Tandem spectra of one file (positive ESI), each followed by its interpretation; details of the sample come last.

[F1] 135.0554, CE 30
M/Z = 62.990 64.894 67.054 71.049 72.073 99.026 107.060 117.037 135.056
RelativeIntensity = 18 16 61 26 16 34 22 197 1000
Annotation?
Low-mass fragments fit 107.060 C6H7N2+, 71.049 C4H7O+, 67.054 C5H7+. The spectrum may be mixed. RT 1.6 min.

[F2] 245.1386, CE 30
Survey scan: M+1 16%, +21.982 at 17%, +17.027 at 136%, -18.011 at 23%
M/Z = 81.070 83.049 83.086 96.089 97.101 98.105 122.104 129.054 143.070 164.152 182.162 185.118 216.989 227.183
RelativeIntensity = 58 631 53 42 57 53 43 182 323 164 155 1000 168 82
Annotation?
Likely formula C12H20O5 ([M+H]+, ion C12H21O5+). RT 0.9 min.
Fragment ions: 81.070 C6H9+ | 83.049 C5H7O+ | 83.086 C6H11+ | 97.101 C7H13+ | 129.054 C6H9O3+ | 143.070 C7H11O3+ | 185.118 C10H17O3+

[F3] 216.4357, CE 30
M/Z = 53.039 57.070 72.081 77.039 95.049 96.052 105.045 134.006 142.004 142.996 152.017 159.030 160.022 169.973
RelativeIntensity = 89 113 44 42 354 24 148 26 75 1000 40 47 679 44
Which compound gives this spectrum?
Unassigned. RT 1.2 min.

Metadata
Organism or sample type: Arabidopsis thaliana
MS platform: Thermo Q Exactive HF hybrid Orbitrap
Sample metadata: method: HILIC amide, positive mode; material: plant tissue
Title: Arabidopsis Nit1 knockout metabolomics
